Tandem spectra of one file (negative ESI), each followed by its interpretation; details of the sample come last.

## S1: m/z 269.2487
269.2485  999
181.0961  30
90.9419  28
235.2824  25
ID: Best ion formula, uncertain: C17H33O2-. RT = 24.4 min CE 40.

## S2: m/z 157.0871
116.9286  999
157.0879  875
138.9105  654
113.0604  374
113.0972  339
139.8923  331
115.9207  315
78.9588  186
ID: Ion C8H13O3-, likely [M-H]- of C8H14O3; structure open. The spectrum may be mixed. RT = 24.4 min CE 40.

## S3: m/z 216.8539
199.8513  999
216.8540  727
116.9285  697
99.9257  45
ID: Likely inorganic or metal-containing ion. RT = 24.4 min CE 40.

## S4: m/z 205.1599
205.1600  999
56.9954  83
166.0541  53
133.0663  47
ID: Ion C14H21O-, likely [M-H]- of C14H22O; structure open. RT = 24.4 min CE 40.

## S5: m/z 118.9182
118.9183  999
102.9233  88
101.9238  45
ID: Likely inorganic or metal-containing ion. A better scan would help confirm this. RT = 24.4 min CE 40.

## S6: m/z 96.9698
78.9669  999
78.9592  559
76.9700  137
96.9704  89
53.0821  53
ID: Likely inorganic or metal-containing ion. RT = 24.4 min CE 40.

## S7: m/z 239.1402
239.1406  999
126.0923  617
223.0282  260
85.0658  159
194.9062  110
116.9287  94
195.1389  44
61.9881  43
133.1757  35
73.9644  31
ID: Best ion formula, uncertain: C12H19N2O3-. RT = 24.4 min CE 40.
Peaks: 85.0658 C5H9O-; 126.0923 C7H12NO-; 239.1406 precursor

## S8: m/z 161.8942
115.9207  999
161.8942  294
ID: Likely inorganic or metal-containing ion. The spectrum may be mixed. RT = 24.4 min CE 40.

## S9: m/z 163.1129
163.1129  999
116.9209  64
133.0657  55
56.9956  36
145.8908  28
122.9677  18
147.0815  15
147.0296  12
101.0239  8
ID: Ion C11H15O-, likely [M-H]- of C11H16O; structure open. RT = 24.4 min CE 40.

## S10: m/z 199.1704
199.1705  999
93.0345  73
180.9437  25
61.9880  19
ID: The ion is C12H23O2-. RT = 24.4 min CE 40.

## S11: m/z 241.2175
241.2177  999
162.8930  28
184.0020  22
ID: The ion is C15H29O2-. A better scan would help confirm this. RT = 24.4 min CE 40.

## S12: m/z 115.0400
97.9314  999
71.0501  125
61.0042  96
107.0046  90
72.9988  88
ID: Best ion formula, uncertain: C5H7O3-. The spectrum may be mixed. RT = 24.4 min CE 40.

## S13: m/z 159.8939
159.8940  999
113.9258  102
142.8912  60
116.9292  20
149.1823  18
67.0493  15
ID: Likely inorganic or metal-containing ion. RT = 24.4 min CE 40.

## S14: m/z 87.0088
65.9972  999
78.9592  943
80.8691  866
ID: Best ion formula, uncertain: C3H3O3-. The spectrum may be mixed. RT = 24.4 min CE 40.

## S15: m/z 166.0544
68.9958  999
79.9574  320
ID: Best ion formula, uncertain: C5H12NO3S-. A better scan would help confirm this. Much of the strong signal is not assigned to this ion. RT = 24.5 min CE 40.

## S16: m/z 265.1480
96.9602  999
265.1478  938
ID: Ion C12H25O4S-, likely [M-H]- of C12H26O4S; structure open. Likely class: Organic sulfuric acids and derivatives. A better scan would help confirm this. RT = 24.5 min CE 40.
Candidates for C12H26O4S [M-H]-, with the chance of each: Dodecyl sulfate, CCCCCCCCCCCCOS(=O)(=O)O (30%); dodecan-5-yl hydrogen sulfate, CCCCCCCC(CCCC)OS(=O)(=O)O (3%); 2-butyloctyl hydrogen sulfate, CCCCCCC(CCCC)COS(=O)(=O)O (3%); none of these (64%)
Peaks: 96.9602 HO4S-; 265.1478 precursor

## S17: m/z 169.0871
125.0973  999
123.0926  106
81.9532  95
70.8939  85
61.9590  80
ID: Ion C9H13O3-, likely [M-H]- of C9H14O3; structure open. The spectrum may be mixed. RT = 24.5 min CE 40.
Peaks: 125.0973 C8H13O-

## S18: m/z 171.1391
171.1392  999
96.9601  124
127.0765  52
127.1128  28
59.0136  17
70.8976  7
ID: Ion C10H19O2-, likely [M-H]- of C10H20O2; structure open. RT = 24.5 min CE 40.

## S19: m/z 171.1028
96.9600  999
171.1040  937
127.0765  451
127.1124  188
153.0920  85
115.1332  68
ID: Best ion formula, uncertain: C9H15O3-. The spectrum may be mixed. RT = 24.5 min CE 40.

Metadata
Instrument: Thermo Q Exactive HF-X Orbitrap
Method: negative ion data-dependent MS/MS
Run type: pooled QC
This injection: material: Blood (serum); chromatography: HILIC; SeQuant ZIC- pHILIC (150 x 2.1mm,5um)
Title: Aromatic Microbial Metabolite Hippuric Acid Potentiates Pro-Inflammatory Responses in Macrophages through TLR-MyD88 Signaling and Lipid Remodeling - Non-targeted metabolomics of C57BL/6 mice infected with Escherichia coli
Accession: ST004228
